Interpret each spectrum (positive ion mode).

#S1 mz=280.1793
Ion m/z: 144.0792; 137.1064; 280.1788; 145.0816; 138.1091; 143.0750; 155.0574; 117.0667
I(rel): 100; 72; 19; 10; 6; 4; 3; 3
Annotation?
Peaks explained: 144.0792 C10H10N+, 137.1064 C8H13N2+. C18H22N3+; most likely C18H21N3 as [M+H]+. No structure assigned. Eluted at 4.2 min.

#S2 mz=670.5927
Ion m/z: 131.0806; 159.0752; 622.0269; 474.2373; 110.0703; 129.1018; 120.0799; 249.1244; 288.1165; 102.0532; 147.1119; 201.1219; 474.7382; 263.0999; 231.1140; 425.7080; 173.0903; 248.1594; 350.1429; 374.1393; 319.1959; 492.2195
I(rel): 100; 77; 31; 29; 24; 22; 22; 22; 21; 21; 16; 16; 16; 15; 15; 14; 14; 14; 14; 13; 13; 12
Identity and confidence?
Low-mass fragments fit 102.0532 C4H8NO2+. Eluted at 4.5 min.

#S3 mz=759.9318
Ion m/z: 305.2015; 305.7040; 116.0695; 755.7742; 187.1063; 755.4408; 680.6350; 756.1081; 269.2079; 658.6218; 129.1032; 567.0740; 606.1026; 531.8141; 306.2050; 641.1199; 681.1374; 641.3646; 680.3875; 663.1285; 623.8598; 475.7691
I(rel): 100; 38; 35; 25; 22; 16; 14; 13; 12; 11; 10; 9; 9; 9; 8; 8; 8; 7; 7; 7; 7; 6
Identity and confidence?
Low-mass fragments fit 129.1032 C6H13N2O+, 116.0695 C5H10NO2+. Eluted at 4.6 min.

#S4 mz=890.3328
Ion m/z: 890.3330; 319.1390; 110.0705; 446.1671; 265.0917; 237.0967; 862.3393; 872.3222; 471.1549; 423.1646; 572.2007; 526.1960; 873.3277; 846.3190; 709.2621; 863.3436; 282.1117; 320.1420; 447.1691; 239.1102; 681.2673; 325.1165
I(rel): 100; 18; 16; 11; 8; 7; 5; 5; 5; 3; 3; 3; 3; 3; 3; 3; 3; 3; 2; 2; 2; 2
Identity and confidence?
Neutral losses: H2O to 872.3222, CO to 862.3393. Eluted at 4.7 min.

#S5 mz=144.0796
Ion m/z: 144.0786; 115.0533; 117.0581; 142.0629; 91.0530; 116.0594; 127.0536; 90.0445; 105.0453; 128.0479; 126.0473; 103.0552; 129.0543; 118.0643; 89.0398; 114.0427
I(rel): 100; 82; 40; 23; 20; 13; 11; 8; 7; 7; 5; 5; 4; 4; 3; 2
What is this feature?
Neutral losses: NH3 to 127.0536. Tentative formulas, best first: C10H10N+ (score 0.93, explains 77%). Under C10H10N+: main product ions: 128.0479 C9H6N+, 127.0536 C10H7+, 115.0533 C9H7+, 91.0530 C7H7+. Eluted at 4.9 min.

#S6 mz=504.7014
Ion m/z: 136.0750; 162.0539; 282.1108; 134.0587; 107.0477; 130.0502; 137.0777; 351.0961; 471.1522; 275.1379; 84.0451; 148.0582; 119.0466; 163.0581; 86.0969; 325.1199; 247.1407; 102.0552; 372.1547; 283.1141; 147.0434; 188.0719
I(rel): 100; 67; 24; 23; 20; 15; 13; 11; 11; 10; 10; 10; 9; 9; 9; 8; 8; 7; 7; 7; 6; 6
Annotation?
Low-mass fragments fit 102.0552 C4H8NO2+, 86.0969 C5H12N+, 84.0451 C4H6NO+. Eluted at 4.9 min.

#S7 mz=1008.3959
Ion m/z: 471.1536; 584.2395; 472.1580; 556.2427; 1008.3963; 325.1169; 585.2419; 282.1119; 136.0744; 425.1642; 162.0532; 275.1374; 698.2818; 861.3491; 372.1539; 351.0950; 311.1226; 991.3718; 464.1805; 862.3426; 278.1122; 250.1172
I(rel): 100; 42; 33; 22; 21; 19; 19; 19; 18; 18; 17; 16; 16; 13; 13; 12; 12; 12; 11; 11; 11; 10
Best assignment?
Neutral losses: NH3 to 991.3718, C6H10O4 to 862.3426. Eluted at 4.9 min.

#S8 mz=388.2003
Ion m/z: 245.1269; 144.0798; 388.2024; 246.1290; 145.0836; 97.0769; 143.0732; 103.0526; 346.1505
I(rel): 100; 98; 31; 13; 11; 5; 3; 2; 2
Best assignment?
Tentative formulas, best first: C24H26N3O2+ (score 0.67, explains 100%). Top candidate: [M+H]+ of C24H25N3O2. Under C24H26N3O2+: fragments: 245.1269 C14H17N2O2+, 144.0798 C10H10N+, 97.0769 C5H9N2+. Eluted at 4.9 min.

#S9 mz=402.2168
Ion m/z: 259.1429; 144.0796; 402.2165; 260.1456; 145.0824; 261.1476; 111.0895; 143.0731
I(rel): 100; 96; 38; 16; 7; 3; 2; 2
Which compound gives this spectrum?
Main product ions: 259.1429 C15H19N2O2+, 144.0796 C10H10N+. Tentative composition C25H28N3O2+. Eluted at 5.0 min.

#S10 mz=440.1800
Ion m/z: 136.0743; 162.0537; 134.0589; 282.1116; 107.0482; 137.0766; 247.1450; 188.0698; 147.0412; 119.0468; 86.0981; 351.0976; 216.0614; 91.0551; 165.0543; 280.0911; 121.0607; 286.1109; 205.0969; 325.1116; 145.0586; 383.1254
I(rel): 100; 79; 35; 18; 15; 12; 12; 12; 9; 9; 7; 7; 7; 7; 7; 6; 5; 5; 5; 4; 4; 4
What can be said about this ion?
Fragments: 282.1116 C17H16NO3+, 188.0698 C11H10NO2+, 162.0537 C9H8NO2+, 136.0743 C8H10NO+, 134.0589 C8H8NO+, 107.0482 C7H7O+. C23H26N3O6+; most likely C23H25N3O6 as [M+H]+. No structure assigned. Eluted at 5.0 min.

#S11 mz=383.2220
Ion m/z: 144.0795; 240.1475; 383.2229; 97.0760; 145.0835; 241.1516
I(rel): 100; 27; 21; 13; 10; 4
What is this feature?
Fragment formulas: 240.1475 C15H18N3+, 144.0795 C10H10N+, 97.0760 C5H9N2+. Tentative composition C25H27N4+. Eluted at 5.3 min.
Chance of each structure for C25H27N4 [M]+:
- Cc1c(C)[n+](CCc2c[nH]c3ccccc23)cn1CCc1c[nH]c2ccccc12: 30%
- none of these: 70%

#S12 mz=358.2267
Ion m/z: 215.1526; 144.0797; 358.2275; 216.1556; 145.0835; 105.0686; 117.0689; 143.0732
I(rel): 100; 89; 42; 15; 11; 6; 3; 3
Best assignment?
Assigned ions: 215.1526 C14H19N2+, 144.0797 C10H10N+, 105.0686 C8H9+. C24H28N3+; most likely C24H27N3 as [M+H]+. No structure assigned. Eluted at 5.3 min.
Chance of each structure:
- Nc1cccc(C23CCCC(C2)N(Cc2ccnc4ccccc24)CC3)c1 as [M+H]+: 8%
- Cc1c(C)[n+](CCc2c[nH]c3ccccc23)c(C)n1CCc1ccccc1 as [M]+: 7%
- none of these: 85%

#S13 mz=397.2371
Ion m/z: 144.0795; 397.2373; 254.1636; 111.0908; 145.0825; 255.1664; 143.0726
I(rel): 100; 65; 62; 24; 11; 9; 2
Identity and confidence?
Assigned ions: 254.1636 C16H20N3+, 144.0795 C10H10N+. [M]+ of C26H29N4, probably Cc1c(C)[n+](CCc2c[nH]c3ccccc23)c(C)n1CCc1c[nH]c2ccccc12. Likely class: Indoles and derivatives. Eluted at 5.4 min.
Chance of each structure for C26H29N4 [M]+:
- Cc1c(C)[n+](CCc2c[nH]c3ccccc23)c(C)n1CCc1c[nH]c2ccccc12: 76%
- none of these: 24%

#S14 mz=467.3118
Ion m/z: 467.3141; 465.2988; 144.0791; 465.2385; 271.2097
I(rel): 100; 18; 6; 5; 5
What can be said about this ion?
Ion formula C28H44NaO4+; adduct and structure open. Another ion of the same compound would help confirm this. Eluted at 5.4 min.

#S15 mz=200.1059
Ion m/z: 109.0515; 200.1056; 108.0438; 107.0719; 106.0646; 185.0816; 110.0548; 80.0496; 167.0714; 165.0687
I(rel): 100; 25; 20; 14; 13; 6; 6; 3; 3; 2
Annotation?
Assigned ions: 108.0438 C6H6NO+, 106.0646 C7H8N+. [M+H]+ of C13H13NO; a weak lead is 3-(4-methylanilino)phenol, Cc1ccc(Nc2cccc(O)c2)cc1 or something close to it. Eluted at 5.6 min.

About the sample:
Source given for the study: food metagenome
Instrument: maXis
This injection: material: food; extract: ethanol-water; method: C18 reverse phase, positive ESI, maXis Impact HD
Project: GFOP - Food - Plate1-26;28
Repository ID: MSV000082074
